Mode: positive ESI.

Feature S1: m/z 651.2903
86.0966=1.000(C5H12N+) 116.0707=0.430(C5H10NO2+) 263.1392=0.326(C14H19N2O3+)
120.0810=0.261(C8H10N+) 267.1705=0.171(C14H23N2O3+) 264.1235=0.163(C14H18NO4+)
250.1443=0.127(C14H20NO3+) 70.0656=0.109(C4H8N+) 167.0704=0.106(C9H11O3+)
137.0599=0.091(C8H9O2+) 311.1762=0.083(C19H23N2O2+) 246.1127=0.081(C14H16NO3+)
230.0663=0.081(C9H12NO6+) 69.0703=0.078(C5H9+)
Best ion formula, uncertain: C35H43N2O10+. Another ion of the same compound would help confirm this. RT 187 s.

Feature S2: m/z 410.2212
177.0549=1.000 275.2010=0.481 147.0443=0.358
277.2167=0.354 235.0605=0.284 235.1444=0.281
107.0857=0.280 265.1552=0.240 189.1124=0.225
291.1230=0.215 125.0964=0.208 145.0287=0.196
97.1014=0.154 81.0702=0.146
By mass alone: 125.0964 C8H13O+, 107.0857 C8H11+, 97.1014 C7H13+, 81.0702 C6H9+. Formula: undetermined. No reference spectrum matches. RT 188 s.

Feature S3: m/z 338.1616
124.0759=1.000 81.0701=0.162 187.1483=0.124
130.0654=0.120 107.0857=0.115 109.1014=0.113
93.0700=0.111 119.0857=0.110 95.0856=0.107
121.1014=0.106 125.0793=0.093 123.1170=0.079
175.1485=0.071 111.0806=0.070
By mass alone: 130.0654 C9H8N+, 124.0759 C7H10NO+, 123.1170 C9H15+, 121.1014 C9H13+, 119.0857 C9H11+, 111.0806 C7H11O+, 109.1014 C8H13+, 107.0857 C8H11+, 95.0856 C7H11+, 93.0700 C7H9+, 81.0701 C6H9+. Formula: undetermined. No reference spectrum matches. RT 188 s.

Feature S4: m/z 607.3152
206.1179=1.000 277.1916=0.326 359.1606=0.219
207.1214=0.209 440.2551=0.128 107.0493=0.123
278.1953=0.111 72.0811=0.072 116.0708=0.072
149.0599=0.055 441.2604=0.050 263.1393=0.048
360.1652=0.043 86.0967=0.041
By mass alone: 116.0708 C5H10NO2+, 107.0493 C7H7O+, 72.0811 C4H10N+. Formula: undetermined. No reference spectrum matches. RT 188 s.

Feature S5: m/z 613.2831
126.0221=1.000(C2H8NO3S+) 462.2678=0.837 337.2531=0.663
319.2425=0.385 209.1328=0.354 227.1434=0.343(C16H19O+)
208.0641=0.276(C7H14NO4S+) 480.2784=0.270 463.2711=0.245
338.2563=0.211 159.1171=0.175(C12H15+) 199.1483=0.159(C15H19+)
213.1641=0.158(C16H21+) 227.1798=0.145(C17H23+)
[M+NH4]+ of C26H45NO10S2; a weak lead is 3-Sulfocholyltaurine, CC(CCC(=O)NCCS(=O)(=O)O)C1CCC2C3C(O)CC4CC(OS(=O)(=O)O)CCC4(C)C3CC(O)C12C or something close to it. Class: Steroids and steroid derivatives. RT 189 s.
Structure candidates for C26H45NO10S2 [M+NH4]+, most likely first: 3-Sulfocholyltaurine, CC(CCC(=O)NCCS(=O)(=O)O)C1CCC2C3C(O)CC4CC(OS(=O)(=O)O)CCC4(C)C3CC(O)C12C, p=36%; CC(CCC(=O)NCCS(=O)(=O)O)C1CCC2C3C(OS(=O)(=O)O)CC4CC(O)CCC4(C)C3CC(O)C12C, p=10%; not listed, p=54%

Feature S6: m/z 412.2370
277.2166=1.000 189.1123=0.825(C9H17O4+) 125.0963=0.715(C8H13O+)
97.1013=0.515(C7H13+) 171.1018=0.515(C9H15O3+) 279.2324=0.379
81.0701=0.312(C6H9+) 95.0856=0.291(C7H11+) 67.0547=0.261(C5H7+)
107.0856=0.222(C8H11+) 278.2199=0.215 109.1013=0.179(C8H13+)
83.0857=0.160(C6H11+) 295.2273=0.160
Best ion formula, uncertain: C18H38NO7S+. RT 189 s.

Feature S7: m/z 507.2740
126.0221=1.000(C2H8NO3S+) 85.0286=0.898(C4H5O2+) 60.0813=0.531(C3H10N+)
221.1539=0.505(C14H21O2+) 507.2740=0.440(C23H43N2O8S+ (precursor)) 382.2591=0.406(C21H36NO5+)
206.0815=0.397(C11H12NO3+) 175.1484=0.354(C13H19+) 119.0857=0.349(C9H11+)
144.1022=0.340(C7H14NO2+) 185.1327=0.325(C14H17+) 203.1433=0.279(C14H19O+)
93.0700=0.237(C7H9+) 137.0963=0.218(C9H13O+)
C23H43N2O8S+; most likely C23H42N2O8S as [M+H]+. No structure assigned. RT 190 s.
Structure candidates for C23H42N2O8S [M+H]+, most likely first: C[N+](C)(C)CC(CC(=O)[O-])OC(=O)CCCCCCCC=CCCCC(=O)NCCS(=O)(=O)O (in silico), p=11%; not listed, p=89%

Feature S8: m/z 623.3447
466.2339=1.000(C26H32N3O5+) 467.2394=0.496 344.1730=0.397(C19H24N2O4+•)
127.0503=0.387(C5H7N2O2+) 343.1655=0.374(C19H23N2O4+) 180.1022=0.373(C10H14NO2+)
299.1390=0.348(C17H19N2O3+) 468.2471=0.223 301.1555=0.211(C17H21N2O3+)
86.0966=0.133(C5H12N+) 303.1708=0.130(C17H23N2O3+) 394.2123=0.127(C23H28N3O3+)
192.0658=0.113(C10H10NO3+) 348.2076=0.107(C22H26N3O+)
Best ion formula, uncertain: C34H47N4O7+. RT 190 s.

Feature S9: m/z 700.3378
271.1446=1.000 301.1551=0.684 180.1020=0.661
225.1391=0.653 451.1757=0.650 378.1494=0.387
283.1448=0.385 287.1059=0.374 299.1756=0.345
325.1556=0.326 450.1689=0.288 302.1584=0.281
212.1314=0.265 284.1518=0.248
Formula: undetermined. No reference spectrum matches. RT 191 s.

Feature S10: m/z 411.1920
177.0548=1.000(C10H9O3+ feruloyl acylium) 147.0442=0.391(C9H7O2+ coumaroyl acylium) 235.1444=0.250(C13H19N2O2+ (piece *NCCCCNC(=O)C=Cc1ccc(O)cc1))
145.0286=0.247(C9H5O2+) 265.1550=0.180(C14H21N2O3+) 178.0582=0.108
218.1179=0.072(C13H16NO2+ (piece *CCCCNC(=O)C=Cc1ccc(O)cc1)) 279.2322=0.070 277.2166=0.063
81.0701=0.043(C6H9+) 95.0857=0.041(C7H11+) 89.1075=0.040
72.0811=0.039 148.0476=0.038
[M+H]+ of C23H26N2O5, probably COc1cc(C=CC(=O)NCCCCNC(=O)C=Cc2ccc(O)cc2)ccc1O. Class: Cinnamic acids and derivatives. RT 191 s.
Structure candidates for C23H26N2O5 [M+H]+, most likely first: COc1cc(C=CC(=O)NCCCCNC(=O)C=Cc2ccc(O)cc2)ccc1O, p=71%; Coumaroyl feruloylputrescine, COc1cc(C=CC(=O)N(CCCCN)C(=O)C=Cc2ccc(O)cc2)ccc1O, p=4%; not listed, p=25%

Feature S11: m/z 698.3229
450.1702=1.000(C21H28N3O6S+) 180.1022=0.440(C10H14NO2+) 283.1444=0.407
301.1552=0.402 325.1551=0.253 451.1737=0.235
225.1391=0.206 284.1514=0.161(C15H18N5O+) 303.1707=0.153(C17H23N2O3+)
257.1654=0.108(C16H21N2O+) 285.1588=0.084 408.1589=0.081(C19H26N3O5S+)
302.1590=0.081 122.0967=0.076(C8H12N+)
C35H48N5O8S+; most likely C35H47N5O8S as [M+H]+. No structure assigned. Class: Tetrapyrroles and derivatives. RT 192 s.

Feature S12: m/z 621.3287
373.1763=1.000(C20H25N2O5+) 374.1797=0.204 466.2330=0.120(C26H32N3O5+)
299.1396=0.111(C17H19N2O3+) 464.2191=0.111(C26H30N3O5+) 465.2245=0.102
116.0708=0.076(C5H10NO2+) 348.2079=0.072(C22H26N3O+) 358.1516=0.065
346.1924=0.063(C22H24N3O+) 357.1449=0.048(C19H21N2O5+) 496.2446=0.046(C27H34N3O6+)
86.0965=0.044(C5H12N+) 406.2136=0.044(C24H28N3O3+)
Best ion formula, uncertain: C34H45N4O7+. RT 192 s.

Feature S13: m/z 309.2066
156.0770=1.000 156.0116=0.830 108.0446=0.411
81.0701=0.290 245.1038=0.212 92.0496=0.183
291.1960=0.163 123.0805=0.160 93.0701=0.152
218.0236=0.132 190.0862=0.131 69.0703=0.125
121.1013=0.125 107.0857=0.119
The ion is C18H29O4+. RT 192 s.

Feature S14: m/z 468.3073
156.0770=1.000(C6H10N3O2+) 110.0715=0.701(C5H8N3+) 468.3080=0.277(C24H42N3O6+ (precursor))
81.0701=0.212(C6H9+) 180.1022=0.189(C10H14NO2+) 99.0806=0.103(C6H11O+)
109.1013=0.096(C8H13+) 121.1014=0.091(C9H13+) 93.0700=0.090(C7H9+)
95.0857=0.086(C7H11+) 126.0221=0.082 107.0857=0.080(C8H11+)
271.2060=0.074(C19H27O+) 133.1014=0.069(C10H13+)
C24H42N3O6+; most likely C24H41N3O6 as [M+H]+. No structure assigned. Class: Carboxylic acids and derivatives. This scan alone may not settle the call. RT 192 s.

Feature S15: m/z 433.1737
433.1740=1.000(C23H26N2NaO5+ (precursor)) 120.0810=0.319(C8H10N+) 116.0708=0.176(C5H10NO2+)
70.0655=0.115(C4H8N+) 109.1013=0.109(C8H13+) 86.0967=0.099(C5H12N+)
81.0702=0.091(C6H9+) 91.8914=0.085 120.0657=0.083(C4H10NO3+)
95.0856=0.066(C7H11+) 121.1013=0.059(C9H13+) 119.0857=0.053(C9H11+)
415.3187=0.053 93.0700=0.047(C7H9+)
C23H26N2NaO5+; most likely C23H26N2O5 as [M+Na]+. No structure assigned. Another ion of the same compound would help confirm this. RT 192 s.

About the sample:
Organism: Mus musculus
Mass spectrometer: Q Exactive
Preparation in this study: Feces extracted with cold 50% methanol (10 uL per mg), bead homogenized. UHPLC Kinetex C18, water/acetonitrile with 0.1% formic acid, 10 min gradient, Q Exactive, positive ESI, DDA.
Method: C18 positive mode DDA Q Exactive
Material: feces
Project: Maternal Infant Mouse Antibiotics
